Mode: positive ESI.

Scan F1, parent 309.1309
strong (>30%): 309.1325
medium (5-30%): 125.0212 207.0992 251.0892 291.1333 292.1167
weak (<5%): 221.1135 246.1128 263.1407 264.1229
The ion is C14H22NaO6+. Another ion of the same compound would help confirm this. Observed at 206 s.

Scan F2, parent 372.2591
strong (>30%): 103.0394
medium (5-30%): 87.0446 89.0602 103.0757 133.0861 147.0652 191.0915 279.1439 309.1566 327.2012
C16H38NO8+; most likely C16H34O8 as [M+NH4]+. No structure assigned. Estimated probability 0.81. Observed at 207 s.
Annotated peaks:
- 327.2012: C14H31O8+ loss of C2H7N
- 191.0915: C8H15O5+ loss of C8H23NO3
- 147.0652: C6H11O4+
- 133.0861: C6H13O3+
- 103.0757: C5H11O2+
- 103.0394: C4H7O3+
- 89.0602: C4H9O2+
- 87.0446: C4H7O2+
Chance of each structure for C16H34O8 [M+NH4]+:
- CCOCCOCCOCCOCCOCCOCCOCCO (0.13)
- not listed (0.87)

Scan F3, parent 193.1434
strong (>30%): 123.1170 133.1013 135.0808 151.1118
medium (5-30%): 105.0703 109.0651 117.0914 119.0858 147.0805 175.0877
C9H21O4+; most likely C9H20O4 as [M+H]+. No structure assigned. Much of the strong signal is not assigned to this ion. Observed at 207 s.

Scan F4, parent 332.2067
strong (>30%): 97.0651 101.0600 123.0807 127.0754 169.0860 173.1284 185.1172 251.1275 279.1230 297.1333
By mass alone: 173.1284 C8H17N2O2+, 127.0754 C7H11O2+, 101.0600 C5H9O2+, 97.0651 C6H9O+. No confident formula. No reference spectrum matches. Observed at 209 s.

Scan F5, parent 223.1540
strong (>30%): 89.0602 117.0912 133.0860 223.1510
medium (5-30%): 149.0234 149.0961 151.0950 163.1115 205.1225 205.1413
Ranked ion formulas (unconfirmed): C10H23O5+ (57% of fragment height). If right, neutral C10H22O5, [M+H]+. If C10H23O5+: fragment formulas: 133.0860 C6H13O3+, 117.0912 C6H13O2+, 89.0602 C4H9O2+. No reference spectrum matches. Observed at 210 s.

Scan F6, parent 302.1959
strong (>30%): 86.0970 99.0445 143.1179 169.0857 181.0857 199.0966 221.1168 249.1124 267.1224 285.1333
Ion formula probably C15H28NO5+. Estimated probability 0.58. Observed at 214 s.
Annotated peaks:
- 221.1168: C13H17O3+ loss of C2H11NO2
- 199.0966: C10H15O4+ loss of C5H13NO
- 169.0857: C9H13O3+ loss of C6H15NO2
- 99.0445: C5H7O2+
- 86.0970: C5H12N+

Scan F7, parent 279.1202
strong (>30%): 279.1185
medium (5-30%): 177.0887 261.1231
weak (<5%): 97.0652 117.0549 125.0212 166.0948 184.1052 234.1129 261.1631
By mass alone: 117.0549 C5H9O3+, 97.0652 C6H9O+. No confident formula. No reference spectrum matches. Observed at 215 s.

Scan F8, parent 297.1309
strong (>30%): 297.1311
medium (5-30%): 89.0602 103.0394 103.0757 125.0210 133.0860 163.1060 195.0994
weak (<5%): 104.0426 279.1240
By mass alone: 133.0860 C6H13O3+, 103.0757 C5H11O2+, 103.0394 C4H7O3+, 89.0602 C4H9O2+. No confident formula. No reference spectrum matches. Observed at 215 s.

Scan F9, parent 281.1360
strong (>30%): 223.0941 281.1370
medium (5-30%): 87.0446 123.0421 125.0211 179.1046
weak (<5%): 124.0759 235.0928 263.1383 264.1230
Ion formula probably C13H22NaO5+. This spectrum alone may not be enough to confirm it. Estimated probability 0.52. Observed at 218 s.
Annotated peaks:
- 281.1370: C13H22NaO5+ (precursor)
- 223.0941: C10H16NaO4+ loss of C3H6O
- 179.1046: C9H16NaO2+ loss of C4H6O3
- 125.0211: C4H6NaO3+ loss of C9H16O2
- 123.0421: C5H8NaO2+ loss of C8H14O3
- 87.0446: C4H7O2+ loss of C9H15NaO3

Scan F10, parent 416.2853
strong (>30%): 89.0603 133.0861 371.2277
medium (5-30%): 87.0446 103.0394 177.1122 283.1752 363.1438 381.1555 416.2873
C18H42NO9+; most likely C18H38O9 as [M+NH4]+. No structure assigned. Class: Organooxygen compounds. Estimated probability 0.81. Observed at 219 s.
Annotated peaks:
- 416.2873: C18H42NO9+ (precursor)
- 371.2277: C16H35O9+ loss of C2H7N
- 283.1752: C12H27O7+ loss of C6H15NO2
- 177.1122: C8H17O4+
- 133.0861: C6H13O3+
- 103.0394: C4H7O3+
- 89.0603: C4H9O2+
- 87.0446: C4H7O2+
Chance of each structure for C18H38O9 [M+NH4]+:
- 3,6,9,12,15,18,21,24-octaoxahexacosan-1-ol, CCOCCOCCOCCOCCOCCOCCOCCOCCO (0.41)
- not listed (0.59)

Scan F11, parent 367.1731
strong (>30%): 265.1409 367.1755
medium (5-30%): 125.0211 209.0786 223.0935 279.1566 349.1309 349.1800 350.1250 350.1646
No confident formula. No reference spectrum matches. Observed at 220 s.

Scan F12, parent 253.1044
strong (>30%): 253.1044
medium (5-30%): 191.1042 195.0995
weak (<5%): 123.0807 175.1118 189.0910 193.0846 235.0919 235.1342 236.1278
C11H18NaO5+; most likely C11H18O5 as [M+Na]+. No structure assigned. Estimated probability 0.74. Observed at 224 s.
Annotated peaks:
- 253.1044: C11H18NaO5+ (precursor)
- 195.0995: C9H16NaO3+ loss of C2H2O2
- 193.0846: C9H14NaO3+ loss of C2H4O2
- 191.1042: C10H16NaO2+ loss of CH2O3

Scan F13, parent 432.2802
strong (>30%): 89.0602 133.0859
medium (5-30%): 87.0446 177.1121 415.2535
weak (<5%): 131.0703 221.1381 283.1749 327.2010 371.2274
Likely Nonaethylene glycol, OCCOCCOCCOCCOCCOCCOCCOCCOCCO (C18H38O10, [M+NH4]+). Class: Organooxygen compounds. Estimated probability 0.88. Observed at 226 s.
Annotated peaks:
- 415.2535: C18H39O10+ loss of NH3
- 177.1121: C8H17O4+
- 133.0859: C6H13O3+
- 89.0602: C4H9O2+
- 87.0446: C4H7O2+
Chance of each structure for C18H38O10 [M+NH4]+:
- Nonaethylene glycol, OCCOCCOCCOCCOCCOCCOCCOCCOCCO (0.88)
- not listed (0.12)

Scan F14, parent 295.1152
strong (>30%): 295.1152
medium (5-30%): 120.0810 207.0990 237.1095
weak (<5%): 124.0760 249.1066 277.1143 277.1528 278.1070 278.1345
By mass alone: 124.0760 C7H10NO+, 120.0810 C8H10N+. No confident formula. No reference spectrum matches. Observed at 227 s.

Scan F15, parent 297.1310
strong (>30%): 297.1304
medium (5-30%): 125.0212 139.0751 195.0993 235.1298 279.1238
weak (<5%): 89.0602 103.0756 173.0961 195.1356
C13H22NaO6+; most likely C13H22O6 as [M+Na]+. No structure assigned. Estimated probability 0.84. Observed at 227 s.
Annotated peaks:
- 297.1304: C13H22NaO6+ (precursor)
- 195.1356: C10H20NaO2+ loss of C3H2O4
- 195.0993: C9H16NaO3+ loss of C4H6O3
- 173.0961: C12H13O+ loss of CH9NaO5
- 139.0751: C8H11O2+ loss of C5H11NaO4
- 125.0212: C4H6NaO3+ loss of C9H16O3
- 103.0756: C5H11O2+ loss of C8H11NaO4
- 89.0602: C4H9O2+

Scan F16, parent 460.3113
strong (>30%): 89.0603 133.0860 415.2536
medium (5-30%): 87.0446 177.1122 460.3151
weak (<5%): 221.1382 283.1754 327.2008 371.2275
Tentatively PEG-10EO, CCOCCOCCOCCOCCOCCOCCOCCOCCOCCO (C20H42O10, [M+NH4]+). Class: Organooxygen compounds. Estimated probability 0.55. Observed at 229 s.
Annotated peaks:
- 460.3151: C20H46NO10+ (precursor)
- 415.2536: C18H39O10+ loss of C2H7N
- 221.1382: C10H21O5+
- 177.1122: C8H17O4+
- 133.0860: C6H13O3+
- 89.0603: C4H9O2+
- 87.0446: C4H7O2+
Chance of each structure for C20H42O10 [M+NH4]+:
- PEG-10EO, CCOCCOCCOCCOCCOCCOCCOCCOCCOCCO (0.55)
- not listed (0.45)

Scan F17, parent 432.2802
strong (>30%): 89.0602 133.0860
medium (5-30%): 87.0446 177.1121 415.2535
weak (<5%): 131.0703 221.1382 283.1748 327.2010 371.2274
Likely Nonaethylene glycol, OCCOCCOCCOCCOCCOCCOCCOCCOCCO (C18H38O10, [M+NH4]+). Class: Organooxygen compounds. Estimated probability 0.88. Observed at 232 s.
Annotated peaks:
- 415.2535: C18H39O10+ loss of NH3
- 177.1121: C8H17O4+
- 133.0860: C6H13O3+
- 89.0602: C4H9O2+
- 87.0446: C4H7O2+
Chance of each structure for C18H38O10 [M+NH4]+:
- Nonaethylene glycol, OCCOCCOCCOCCOCCOCCOCCOCCOCCO (0.88)
- not listed (0.12)

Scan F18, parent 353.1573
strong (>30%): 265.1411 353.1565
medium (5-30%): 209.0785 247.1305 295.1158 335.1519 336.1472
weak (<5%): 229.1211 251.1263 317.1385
C16H26NaO7+; most likely C16H26O7 as [M+Na]+. No structure assigned. Estimated probability 0.77. Observed at 233 s.
Annotated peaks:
- 353.1565: C16H26NaO7+ (precursor)
- 295.1158: C13H20NaO6+ loss of C3H6O
- 265.1411: C13H22NaO4+ loss of C3H4O3
- 251.1263: C12H20NaO4+ loss of C4H6O3
- 247.1305: C13H20NaO3+ loss of C3H6O4
- 229.1211: C13H18NaO2+ loss of C3H8O5
- 209.0785: C9H14NaO4+ loss of C7H12O3

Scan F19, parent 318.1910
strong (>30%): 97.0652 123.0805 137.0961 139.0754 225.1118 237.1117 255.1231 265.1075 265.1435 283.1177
Ion formula probably C15H28NO6+. Estimated probability 0.54. Observed at 233 s.
Annotated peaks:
- 265.1435: C15H21O4+ loss of 2 H2O + NH3
- 255.1231: C13H19O5+ loss of C2H9NO
- 237.1117: C13H17O4+ loss of C2H11NO2
- 225.1118: C12H17O4+ loss of C3H11NO2
- 139.0754: C8H11O2+ loss of C7H17NO4
- 137.0961: C9H13O+ loss of C6H15NO5
- 97.0652: C6H9O+

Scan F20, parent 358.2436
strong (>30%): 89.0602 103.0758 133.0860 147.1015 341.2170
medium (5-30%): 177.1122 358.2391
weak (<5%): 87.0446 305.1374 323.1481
Likely COCCOCCOCCOCCOCCOCCOCCO (C15H32O8, [M+NH4]+). Class: Organooxygen compounds. Estimated probability 0.75. Observed at 235 s.
Annotated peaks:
- 341.2170: C15H33O8+ loss of NH3
- 177.1122: C8H17O4+ loss of C7H19NO4
- 147.1015: C7H15O3+
- 133.0860: C6H13O3+
- 103.0758: C5H11O2+
- 89.0602: C4H9O2+
- 87.0446: C4H7O2+
Chance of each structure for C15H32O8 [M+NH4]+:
- COCCOCCOCCOCCOCCOCCOCCO (0.75)
- not listed (0.25)

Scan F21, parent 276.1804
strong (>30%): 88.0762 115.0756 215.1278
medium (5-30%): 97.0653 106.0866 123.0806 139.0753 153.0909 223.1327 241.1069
Ion formula probably C13H26NO5+. A better scan would help confirm this. Estimated probability 0.78. Observed at 235 s.
Annotated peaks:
- 223.1327: C13H19O3+ loss of 2 H2O + NH3
- 215.1278: C11H19O4+ loss of C2H7NO
- 139.0753: C8H11O2+ loss of C5H15NO3
- 115.0756: C6H11O2+ loss of C7H15NO3
- 106.0866: C4H12NO2+ loss of C9H14O3
- 97.0653: C6H9O+ loss of C7H17NO4
- 88.0762: C4H10NO+ loss of C9H16O4

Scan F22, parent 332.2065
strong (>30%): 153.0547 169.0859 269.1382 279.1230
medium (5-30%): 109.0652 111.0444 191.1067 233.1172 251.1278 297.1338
By mass alone: 111.0444 C6H7O2+, 109.0652 C7H9O+. No confident formula. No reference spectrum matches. Observed at 236 s.

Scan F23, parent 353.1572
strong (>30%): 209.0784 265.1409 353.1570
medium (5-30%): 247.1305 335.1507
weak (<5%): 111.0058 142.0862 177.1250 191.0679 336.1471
C16H26NaO7+; most likely C16H26O7 as [M+Na]+. No structure assigned. Estimated probability 0.80. Observed at 244 s.
Annotated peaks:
- 353.1570: C16H26NaO7+ (precursor)
- 265.1409: C13H22NaO4+ loss of C3H4O3
- 247.1305: C13H20NaO3+ loss of C3H6O4
- 209.0784: C9H14NaO4+ loss of C7H12O3
- 191.0679: C9H12NaO3+ loss of C7H14O4
- 177.1250: C10H18NaO+ loss of C6H8O6
- 111.0058: C3H4NaO3+

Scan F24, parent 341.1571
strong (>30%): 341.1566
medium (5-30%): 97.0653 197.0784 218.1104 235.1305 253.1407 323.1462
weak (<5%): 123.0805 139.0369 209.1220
C15H26NaO7+; most likely C15H26O7 as [M+Na]+. No structure assigned. Estimated probability 0.79. Observed at 251 s.
Annotated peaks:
- 341.1566: C15H26NaO7+ (precursor)
- 323.1462: C15H24NaO6+ loss of H2O
- 253.1407: C12H22NaO4+ loss of C3H4O3
- 235.1305: C12H20NaO3+ loss of C3H6O4
- 197.0784: C8H14NaO4+ loss of C7H12O3
- 139.0369: C5H8NaO3+
- 97.0653: C6H9O+

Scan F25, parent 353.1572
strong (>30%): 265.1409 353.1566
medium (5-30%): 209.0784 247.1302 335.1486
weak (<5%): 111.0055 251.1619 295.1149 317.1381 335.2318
C16H26NaO7+; most likely C16H26O7 as [M+Na]+. No structure assigned. Estimated probability 0.79. Observed at 256 s.
Annotated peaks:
- 353.1566: C16H26NaO7+ (precursor)
- 265.1409: C13H22NaO4+ loss of C3H4O3
- 251.1619: C13H24NaO3+ loss of C3H2O4
- 247.1302: C13H20NaO3+ loss of C3H6O4
- 209.0784: C9H14NaO4+ loss of C7H12O3
- 111.0055: C3H4NaO3+

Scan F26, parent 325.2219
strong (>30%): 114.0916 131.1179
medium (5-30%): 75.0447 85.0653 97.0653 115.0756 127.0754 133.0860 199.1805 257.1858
By mass alone: 133.0860 C6H13O3+, 131.1179 C6H15N2O+, 115.0756 C6H11O2+, 114.0916 C6H12NO+, 97.0653 C6H9O+, 85.0653 C5H9O+, 75.0447 C3H7O2+. No confident formula. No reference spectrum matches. Observed at 256 s.

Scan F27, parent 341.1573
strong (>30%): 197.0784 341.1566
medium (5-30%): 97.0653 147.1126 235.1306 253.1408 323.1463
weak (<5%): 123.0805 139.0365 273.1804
C15H26NaO7+; most likely C15H26O7 as [M+Na]+. No structure assigned. Estimated probability 0.80. Observed at 257 s.
Annotated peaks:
- 341.1566: C15H26NaO7+ (precursor)
- 323.1463: C15H24NaO6+ loss of H2O
- 253.1408: C12H22NaO4+ loss of C3H4O3
- 235.1306: C12H20NaO3+ loss of C3H6O4
- 197.0784: C8H14NaO4+ loss of C7H12O3
- 139.0365: C5H8NaO3+
- 97.0653: C6H9O+

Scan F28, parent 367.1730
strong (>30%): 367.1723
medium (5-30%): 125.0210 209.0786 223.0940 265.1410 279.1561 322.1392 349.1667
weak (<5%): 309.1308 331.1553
No confident formula. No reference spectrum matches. Observed at 260 s.

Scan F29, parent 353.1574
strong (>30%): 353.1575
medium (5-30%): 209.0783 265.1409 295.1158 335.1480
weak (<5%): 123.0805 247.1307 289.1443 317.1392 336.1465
C16H26NaO7+; most likely C16H26O7 as [M+Na]+. No structure assigned. A better scan would help confirm this. Estimated probability 0.75. Observed at 267 s.
Annotated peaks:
- 353.1575: C16H26NaO7+ (precursor)
- 335.1480: C16H24NaO6+ loss of H2O
- 295.1158: C13H20NaO6+ loss of C3H6O
- 265.1409: C13H22NaO4+ loss of C3H4O3
- 247.1307: C13H20NaO3+ loss of C3H6O4
- 209.0783: C9H14NaO4+ loss of C7H12O3

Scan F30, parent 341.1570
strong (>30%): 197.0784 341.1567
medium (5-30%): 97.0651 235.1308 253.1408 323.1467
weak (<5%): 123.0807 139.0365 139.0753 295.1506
C15H26NaO7+; most likely C15H26O7 as [M+Na]+. No structure assigned. Estimated probability 0.81. Observed at 269 s.
Annotated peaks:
- 341.1567: C15H26NaO7+ (precursor)
- 323.1467: C15H24NaO6+ loss of H2O
- 253.1408: C12H22NaO4+ loss of C3H4O3
- 235.1308: C12H20NaO3+ loss of C3H6O4
- 197.0784: C8H14NaO4+ loss of C7H12O3
- 139.0753: C8H11O2+
- 139.0365: C5H8NaO3+
- 97.0651: C6H9O+

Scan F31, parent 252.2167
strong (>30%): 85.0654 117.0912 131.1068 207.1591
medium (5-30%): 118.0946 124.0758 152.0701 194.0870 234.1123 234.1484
C12H30NO4+; most likely C12H26O4 as [M+NH4]+. No structure assigned. A better scan would help confirm this. Estimated probability 0.82. Observed at 272 s.
Annotated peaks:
- 207.1591: C10H23O4+ loss of C2H7N
- 131.1068: C7H15O2+ loss of C5H15NO2
- 117.0912: C6H13O2+ loss of C6H17NO2
- 85.0654: C5H9O+ loss of C7H21NO3

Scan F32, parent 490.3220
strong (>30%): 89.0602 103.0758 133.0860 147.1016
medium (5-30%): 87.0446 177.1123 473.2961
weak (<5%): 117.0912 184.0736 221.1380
Likely COCCOCCOCCOCCOCCOCCOCCOCCOCCOCCO (C21H44O11, [M+NH4]+). Class: Organooxygen compounds. Estimated probability 0.75. Observed at 276 s.
Annotated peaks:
- 473.2961: C21H45O11+ loss of NH3
- 177.1123: C8H17O4+
- 147.1016: C7H15O3+
- 133.0860: C6H13O3+
- 103.0758: C5H11O2+
- 89.0602: C4H9O2+
- 87.0446: C4H7O2+
Chance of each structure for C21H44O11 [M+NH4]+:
- COCCOCCOCCOCCOCCOCCOCCOCCOCCOCCO (0.75)
- not listed (0.25)

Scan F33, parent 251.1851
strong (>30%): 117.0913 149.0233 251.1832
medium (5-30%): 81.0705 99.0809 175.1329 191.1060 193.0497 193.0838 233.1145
C12H27O5+; most likely C12H26O5 as [M+H]+. No structure assigned. Estimated probability 0.82. Observed at 278 s.
Annotated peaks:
- 251.1832: C12H27O5+ (precursor)
- 175.1329: C9H19O3+ loss of C3H8O2
- 117.0913: C6H13O2+ loss of C6H14O3
- 99.0809: C6H11O+ loss of C6H16O4
- 81.0705: C6H9+ loss of C6H18O5

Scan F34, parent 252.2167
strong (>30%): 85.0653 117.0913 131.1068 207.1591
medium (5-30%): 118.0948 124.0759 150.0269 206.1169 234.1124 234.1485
Ion formula probably C12H30NO4+. Class: Organooxygen compounds. A better scan would help confirm this. Estimated probability 0.72. Observed at 278 s.
Annotated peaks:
- 207.1591: C10H23O4+ loss of C2H7N
- 131.1068: C7H15O2+ loss of C5H15NO2
- 117.0913: C6H13O2+ loss of C6H17NO2
- 85.0653: C5H9O+ loss of C7H21NO3

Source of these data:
Source given for the study: environmental samples
Mass spectrometer: Q Exactive
Preparation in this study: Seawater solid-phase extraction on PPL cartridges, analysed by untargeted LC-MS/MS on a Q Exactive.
Material: coastal sea water DOM
Extract: PPL solid-phase extraction
Title: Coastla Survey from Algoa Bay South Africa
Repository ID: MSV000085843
